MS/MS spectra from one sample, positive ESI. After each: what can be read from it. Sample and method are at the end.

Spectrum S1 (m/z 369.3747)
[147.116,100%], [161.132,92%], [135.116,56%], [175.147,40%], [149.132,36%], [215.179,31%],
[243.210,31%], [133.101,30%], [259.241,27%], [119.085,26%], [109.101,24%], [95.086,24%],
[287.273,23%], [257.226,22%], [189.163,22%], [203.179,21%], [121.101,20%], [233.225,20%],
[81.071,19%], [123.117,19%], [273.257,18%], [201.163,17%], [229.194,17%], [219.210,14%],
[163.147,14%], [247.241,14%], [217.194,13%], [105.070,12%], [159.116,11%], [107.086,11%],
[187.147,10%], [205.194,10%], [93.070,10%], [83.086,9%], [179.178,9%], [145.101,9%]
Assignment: Low-mass fragments fit 161.132 C12H17+, 159.116 C12H15+, 147.116 C11H15+, 145.101 C11H13+, 135.116 C10H15+, 133.101 C10H13+, 123.117 C9H15+, 121.101 C9H13+, 119.085 C9H11+, 109.101 C8H13+, 107.086 C8H11+, 105.070 C8H9+, 95.086 C7H11+, 93.070 C7H9+, 83.086 C6H11+, 81.071 C6H9+. Ranked ion formulas (unconfirmed): C24H49O2+ (score 0.46, explains 69%). It comes off at 635 s.

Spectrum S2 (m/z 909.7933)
[879.741,100%] C57H99O6+, [606.848,19%], [608.860,18%], [623.501,17%] C41H67O4+, [607.854,17%], [605.839,15%],
[609.867,14%], [597.486,13%] C39H65O4+, [599.500,11%] C39H67O4+, [610.875,10%], [601.522,10%] C39H69O4+, [627.534,10%] C41H71O4+,
[575.504,10%] C37H67O4+, [891.779,9%] C59H103O5+, [611.879,8%], [625.513,7%] C41H69O4+, [624.506,7%], [577.515,6%] C37H69O4+,
[605.543,5%], [629.546,5%] C41H73O4+, [604.536,4%], [626.515,4%], [603.537,4%] C39H71O4+, [579.524,4%],
[906.843,4%], [604.836,4%]
Assignment: Ion C59H105O6+, likely [M+H]+ of C59H104O6; structure open. (p = 0.76). It comes off at 626 s.

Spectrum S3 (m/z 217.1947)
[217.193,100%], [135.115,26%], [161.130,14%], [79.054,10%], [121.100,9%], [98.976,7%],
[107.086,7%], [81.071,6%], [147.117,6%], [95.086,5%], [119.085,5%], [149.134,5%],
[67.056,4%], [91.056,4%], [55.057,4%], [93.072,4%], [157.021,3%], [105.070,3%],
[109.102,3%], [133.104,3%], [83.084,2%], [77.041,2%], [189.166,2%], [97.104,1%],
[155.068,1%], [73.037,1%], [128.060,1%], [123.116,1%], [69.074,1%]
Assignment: Ion formula probably C16H25+. May be an in-source fragment. It comes off at 643 s.

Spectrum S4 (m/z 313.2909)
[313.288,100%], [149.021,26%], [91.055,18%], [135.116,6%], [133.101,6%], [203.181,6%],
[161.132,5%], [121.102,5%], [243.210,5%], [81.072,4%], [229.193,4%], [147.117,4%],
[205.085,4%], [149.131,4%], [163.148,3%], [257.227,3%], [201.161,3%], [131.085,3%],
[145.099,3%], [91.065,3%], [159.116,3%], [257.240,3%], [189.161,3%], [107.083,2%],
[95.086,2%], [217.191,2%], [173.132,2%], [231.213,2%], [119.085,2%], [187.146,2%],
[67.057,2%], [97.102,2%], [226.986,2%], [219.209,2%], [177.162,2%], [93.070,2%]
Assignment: Neutral losses: C4H8 to 257.227. Low-mass fragments fit 159.116 C12H15+, 147.117 C11H15+, 131.085 C10H11+, 119.085 C9H11+, 97.102 C7H13+, 95.086 C7H11+, 93.070 C7H9+, 91.055 C7H7+. Possible markers: 91.055 (benzyl or tropylium). It comes off at 643 s.

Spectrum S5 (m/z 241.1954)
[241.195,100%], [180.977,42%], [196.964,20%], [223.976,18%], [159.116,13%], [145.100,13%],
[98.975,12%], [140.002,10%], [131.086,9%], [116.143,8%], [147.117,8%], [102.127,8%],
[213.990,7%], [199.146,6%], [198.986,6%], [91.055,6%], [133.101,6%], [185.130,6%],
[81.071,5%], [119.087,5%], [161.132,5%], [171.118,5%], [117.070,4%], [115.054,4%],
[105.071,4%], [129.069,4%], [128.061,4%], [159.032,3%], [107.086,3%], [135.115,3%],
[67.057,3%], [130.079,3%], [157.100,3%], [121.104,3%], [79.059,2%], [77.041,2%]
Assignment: Low-mass fragments fit 171.118 C13H15+, 161.132 C12H17+, 157.100 C12H13+, 147.117 C11H15+, 133.101 C10H13+, 131.086 C10H11+, 117.070 C9H9+, 115.054 C9H7+, 107.086 C8H11+, 91.055 C7H7+, 81.071 C6H9+. It comes off at 645 s.

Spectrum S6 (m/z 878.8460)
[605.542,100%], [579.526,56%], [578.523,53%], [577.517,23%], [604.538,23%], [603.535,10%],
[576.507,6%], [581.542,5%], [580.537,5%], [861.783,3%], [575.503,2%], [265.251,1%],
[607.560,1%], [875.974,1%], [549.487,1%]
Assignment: Ion formula probably C56H112NO5+. It comes off at 638 s.

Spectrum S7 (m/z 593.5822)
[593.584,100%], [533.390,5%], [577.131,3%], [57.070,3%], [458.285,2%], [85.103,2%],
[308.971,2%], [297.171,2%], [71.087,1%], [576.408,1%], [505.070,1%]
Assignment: Low-mass fragments fit 71.087 C5H11+, 57.070 C4H9+. It comes off at 687 s.

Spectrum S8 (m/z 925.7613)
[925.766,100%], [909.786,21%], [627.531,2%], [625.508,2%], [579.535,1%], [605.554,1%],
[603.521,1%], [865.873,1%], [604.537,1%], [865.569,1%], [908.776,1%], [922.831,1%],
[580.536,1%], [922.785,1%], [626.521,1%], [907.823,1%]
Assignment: Ion formula C57H106KO6+; adduct and structure open. Another ion of the same compound would help confirm this. It comes off at 652 s.

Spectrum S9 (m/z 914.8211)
[914.819,100%] C58H108NO6+ (precursor), [896.880,27%], [603.533,20%] C39H71O4+, [577.518,19%] C37H69O4+, [615.535,19%] C40H71O4+, [617.550,13%] C40H73O4+,
[601.518,12%] C39H69O4+, [591.535,10%] C38H71O4+, [897.793,7%] C58H105O6+, [632.633,6%] C42H82NO2+, [634.649,6%] C42H84NO2+, [627.532,6%] C41H71O4+,
[614.625,5%] C42H80NO+, [264.267,5%] C18H34N+, [641.551,4%] C42H73O4+, [575.502,3%] C37H67O4+, [265.252,3%] C18H33O+, [579.532,2%] C37H71O4+,
[652.662,2%] C42H86NO3+, [339.288,2%] C21H39O3+, [613.519,2%] C40H69O4+, [879.777,1%] C58H103O5+, [565.519,1%] C36H69O4+, [605.554,1%],
[599.500,1%] C39H67O4+, [650.647,1%] C42H84NO3+, [629.551,1%] C41H73O4+, [610.876,1%], [589.517,1%], [239.235,1%],
[619.562,1%], [587.501,1%], [611.878,1%], [313.273,1%], [643.563,1%], [353.305,1%]
Assignment: Ion formula C58H108NO6+; adduct and structure open. (p = 0.99). It comes off at 636 s.

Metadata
Source: Homo sapiens
Preparation in this study: Serum lipid extraction.
Sample: clinical group: secondary progressive multiple sclerosis; method: LC-QTOF positive mode; material: serum
Dataset: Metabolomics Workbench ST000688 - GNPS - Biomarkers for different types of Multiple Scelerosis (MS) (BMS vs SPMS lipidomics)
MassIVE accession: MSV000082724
